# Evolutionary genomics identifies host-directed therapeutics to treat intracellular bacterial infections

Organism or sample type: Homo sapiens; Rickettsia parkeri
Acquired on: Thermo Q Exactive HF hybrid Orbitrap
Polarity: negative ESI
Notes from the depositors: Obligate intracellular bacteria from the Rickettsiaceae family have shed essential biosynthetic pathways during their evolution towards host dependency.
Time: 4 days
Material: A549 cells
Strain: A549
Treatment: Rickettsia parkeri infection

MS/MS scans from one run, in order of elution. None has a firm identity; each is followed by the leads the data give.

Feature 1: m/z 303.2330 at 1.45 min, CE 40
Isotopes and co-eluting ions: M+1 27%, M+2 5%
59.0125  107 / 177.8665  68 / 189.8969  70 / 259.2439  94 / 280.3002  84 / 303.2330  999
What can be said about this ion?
Likely formula C20H32O2 ([M-H]-, ion C20H31O2-).

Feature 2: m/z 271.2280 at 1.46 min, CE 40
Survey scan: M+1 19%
58.6332  54 / 60.2375  55 / 63.9223  64 / 151.5878  53 / 225.2218  613 "C15H29O- loss of CH2O2" / 271.2278  999 "C16H31O3- precursor"
What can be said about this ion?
The ion is C16H31O3-. This scan alone may not settle the call.

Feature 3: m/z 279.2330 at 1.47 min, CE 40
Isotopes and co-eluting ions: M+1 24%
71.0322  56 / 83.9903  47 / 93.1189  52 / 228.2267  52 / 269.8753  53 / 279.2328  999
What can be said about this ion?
Tentative composition C18H31O2-.

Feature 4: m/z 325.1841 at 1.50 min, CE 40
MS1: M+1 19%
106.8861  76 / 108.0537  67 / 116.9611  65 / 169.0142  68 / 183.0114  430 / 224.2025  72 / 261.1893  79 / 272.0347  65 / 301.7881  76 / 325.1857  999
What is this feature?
The ion is C18H29O3S-. This scan alone may not settle the call.

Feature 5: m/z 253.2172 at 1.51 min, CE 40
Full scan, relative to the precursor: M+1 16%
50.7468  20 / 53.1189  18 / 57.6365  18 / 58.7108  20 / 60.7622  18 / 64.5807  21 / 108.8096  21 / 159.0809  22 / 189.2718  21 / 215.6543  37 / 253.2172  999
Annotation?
Tentative composition C16H29O2-. This scan alone may not settle the call.

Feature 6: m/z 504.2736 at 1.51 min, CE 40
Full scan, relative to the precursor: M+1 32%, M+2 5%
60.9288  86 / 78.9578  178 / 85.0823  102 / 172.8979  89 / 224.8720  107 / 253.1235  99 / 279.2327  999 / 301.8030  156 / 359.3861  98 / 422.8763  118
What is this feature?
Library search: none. Ranked ion formulas (unconfirmed): C24H43NO8P- (score 0.33, explains 33%).

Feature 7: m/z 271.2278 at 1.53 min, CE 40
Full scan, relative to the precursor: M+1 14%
51.5728  93 / 54.6629  88 / 75.2982  89 / 85.5756  99 / 225.2230  589 "C15H29O- loss of CH2O2" / 237.0597  102 / 271.2280  999 "C16H31O3- precursor"
Which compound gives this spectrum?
The ion is C16H31O3-. Class: Fatty Acyls. This scan alone may not settle the call.

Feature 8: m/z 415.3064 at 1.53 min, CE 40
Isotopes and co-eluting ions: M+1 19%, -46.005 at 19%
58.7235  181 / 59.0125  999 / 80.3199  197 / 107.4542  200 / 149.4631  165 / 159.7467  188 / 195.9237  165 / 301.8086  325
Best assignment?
Tentative composition C23H43O6-. This scan alone may not settle the call. Some main peaks are unassigned, so the spectrum may be mixed.

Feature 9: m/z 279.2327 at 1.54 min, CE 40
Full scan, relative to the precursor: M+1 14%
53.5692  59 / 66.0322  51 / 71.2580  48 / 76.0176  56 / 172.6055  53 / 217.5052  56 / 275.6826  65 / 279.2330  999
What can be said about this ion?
Tentative composition C18H31O2-. This scan alone may not settle the call.

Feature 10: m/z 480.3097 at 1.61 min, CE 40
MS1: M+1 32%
78.9577  182 / 157.0946  20 / 168.0417  31 / 224.0690  83 "C7H15NO5P-" / 255.2328  999 "C16H31O2-" / 255.2635  44 / 301.7765  27 / 437.7500  22 / 480.3094  300 "C23H47NO7P- precursor"
What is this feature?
Likely formula C23H48NO7P ([M-H]-, ion C23H47NO7P-).
Chance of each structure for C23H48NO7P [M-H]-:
- CCCCCCCCCCCCCCCC(=O)OCC(O)COP(=O)(O)OCCN(C)C 0.30
- other 0.70

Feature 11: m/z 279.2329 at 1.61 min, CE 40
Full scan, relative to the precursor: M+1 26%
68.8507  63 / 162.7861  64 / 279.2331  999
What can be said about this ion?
Tentative composition C18H31O2-. This scan alone may not settle the call.

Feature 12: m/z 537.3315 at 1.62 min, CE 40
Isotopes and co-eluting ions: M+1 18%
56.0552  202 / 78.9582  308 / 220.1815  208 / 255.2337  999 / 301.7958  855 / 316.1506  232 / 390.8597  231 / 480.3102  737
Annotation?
Tentative composition C25H50N2O8P-. This scan alone may not settle the call.

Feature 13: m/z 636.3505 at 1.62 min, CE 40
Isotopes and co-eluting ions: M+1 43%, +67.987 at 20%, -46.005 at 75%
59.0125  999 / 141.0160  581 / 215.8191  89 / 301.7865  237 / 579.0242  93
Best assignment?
Tentative composition C30H55NO11P-. Another ion of the same compound would help confirm this.

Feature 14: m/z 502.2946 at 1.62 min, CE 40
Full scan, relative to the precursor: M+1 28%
50.0345  45 / 78.9580  62 "O3P-" / 114.9061  41 / 301.7837  129 / 305.2483  999 "C20H33O2-" / 393.1466  53 / 502.2956  110 "C25H45NO7P- precursor"
What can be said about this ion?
Likely formula C25H46NO7P ([M-H]-, ion C25H45NO7P-).

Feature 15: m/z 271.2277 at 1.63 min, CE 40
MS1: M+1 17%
50.1330  53 / 60.6552  67 / 67.1823  63 / 112.7383  61 / 146.6086  65 / 223.2061  85 "C15H27O- loss of CH4O2" / 225.2220  561 "C15H29O- loss of CH2O2" / 271.2278  999 "C16H31O3- precursor"
Identity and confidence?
The ion is C16H31O3-.

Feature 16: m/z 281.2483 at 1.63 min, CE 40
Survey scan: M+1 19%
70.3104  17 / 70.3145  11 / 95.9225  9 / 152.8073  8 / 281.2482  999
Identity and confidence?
Tentative composition C18H33O2-. This scan alone may not settle the call.

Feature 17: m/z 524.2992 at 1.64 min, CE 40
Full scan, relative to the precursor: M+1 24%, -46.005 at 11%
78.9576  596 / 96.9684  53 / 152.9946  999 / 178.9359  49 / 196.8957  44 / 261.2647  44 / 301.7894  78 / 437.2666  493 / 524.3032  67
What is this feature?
Tentative composition C24H47NO9P-. This scan alone may not settle the call.

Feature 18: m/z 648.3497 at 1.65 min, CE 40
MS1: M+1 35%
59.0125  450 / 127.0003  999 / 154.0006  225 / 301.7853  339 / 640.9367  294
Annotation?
Tentative composition C29H56NNaO11P-. Another ion of the same compound would help confirm this.

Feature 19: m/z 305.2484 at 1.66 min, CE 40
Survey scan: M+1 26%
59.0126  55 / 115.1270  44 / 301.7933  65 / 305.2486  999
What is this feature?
Tentative composition C20H33O2-. This scan alone may not settle the call.

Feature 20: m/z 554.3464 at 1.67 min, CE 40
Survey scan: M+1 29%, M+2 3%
52.9901  37 / 59.0125  172 / 63.9590  41 / 78.9579  130 / 93.9676  34 / 138.0241  39 / 224.0691  41 "C7H15NO5P-" / 255.2328  999 "C16H31O2-" / 301.8008  115 / 334.0594  37 / 382.9835  34 / 480.3095  620 "C23H47NO7P- loss of C3H6O2"
What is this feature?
Likely the lipid LPC 16:0 (C24H50NO7P, [M+CH3COO]-).

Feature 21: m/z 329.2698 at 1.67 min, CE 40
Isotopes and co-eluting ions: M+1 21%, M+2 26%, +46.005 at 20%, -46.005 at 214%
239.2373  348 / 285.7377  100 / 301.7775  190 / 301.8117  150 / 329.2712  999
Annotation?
Tentative composition C19H37O4-.

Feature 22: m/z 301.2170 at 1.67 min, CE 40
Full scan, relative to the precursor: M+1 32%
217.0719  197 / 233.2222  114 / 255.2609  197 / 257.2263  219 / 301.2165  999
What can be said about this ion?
Tentative composition C20H29O2-. This scan alone may not settle the call.

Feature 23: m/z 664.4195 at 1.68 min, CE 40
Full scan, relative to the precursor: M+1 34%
59.0124  289 / 66.9863  199 / 88.9727  221 / 125.0962  999 "C8H13O-" / 130.1215  229 / 201.1128  759 "C10H17O4-" / 255.2325  790 "C16H31O2-" / 301.7724  485 / 301.8097  498
Annotation?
Likely formula C33H64NO10P ([M-H]-, ion C33H63NO10P-). This scan alone may not settle the call.
Chance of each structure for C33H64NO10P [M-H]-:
- CCCCCCCCCCCCCCCC(=O)OCC(COP(=O)(O)OCCN(C)C)OC(=O)CCCCCCCC(=O)OC 0.19
- other 0.81

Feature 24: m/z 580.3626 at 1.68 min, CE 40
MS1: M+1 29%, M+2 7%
59.0125  150 / 78.9577  46 / 178.1786  15 / 242.0784  21 / 247.0048  14 / 281.2483  999 "C18H33O2-" / 281.2773  21 / 301.7751  31 / 506.3245  358 "C25H49NO7P- loss of C3H6O2" / 518.0050  14
What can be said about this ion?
Tentatively the lipid LPC 18:1 (C26H52NO7P, [M+CH3COO]-).

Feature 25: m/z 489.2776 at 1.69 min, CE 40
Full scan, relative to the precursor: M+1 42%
87.0557  22 / 149.0402  27 / 149.1750  23 / 203.8113  27 / 216.2621  24 / 222.8365  24 / 267.0792  79 "C13H16O4P-" / 283.1104  999 "C14H20O4P-" / 291.9955  28 / 300.0774  36 / 301.7828  47
Best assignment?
Likely formula C28H43O5P ([M-H]-, ion C28H42O5P-). This scan alone may not settle the call.

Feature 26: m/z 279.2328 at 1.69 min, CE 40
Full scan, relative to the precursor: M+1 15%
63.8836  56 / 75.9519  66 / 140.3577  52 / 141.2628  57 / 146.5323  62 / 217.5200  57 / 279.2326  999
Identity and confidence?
Tentative composition C18H31O2-. This scan alone may not settle the call.

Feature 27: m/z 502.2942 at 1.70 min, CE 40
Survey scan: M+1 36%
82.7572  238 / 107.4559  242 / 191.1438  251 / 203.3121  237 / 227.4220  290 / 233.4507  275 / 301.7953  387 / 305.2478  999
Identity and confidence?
Likely the lipid LPE 20:3 (C25H46NO7P, [M-H]-). Some main peaks are unassigned, so the spectrum may be mixed.

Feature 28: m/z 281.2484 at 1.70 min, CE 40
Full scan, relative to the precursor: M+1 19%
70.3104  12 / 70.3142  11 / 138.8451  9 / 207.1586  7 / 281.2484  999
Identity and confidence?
Tentative composition C18H33O2-. This scan alone may not settle the call.

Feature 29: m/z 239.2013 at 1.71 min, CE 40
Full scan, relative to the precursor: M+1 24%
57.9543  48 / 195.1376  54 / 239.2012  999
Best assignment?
Tentative composition C15H27O2-. This scan alone may not settle the call.
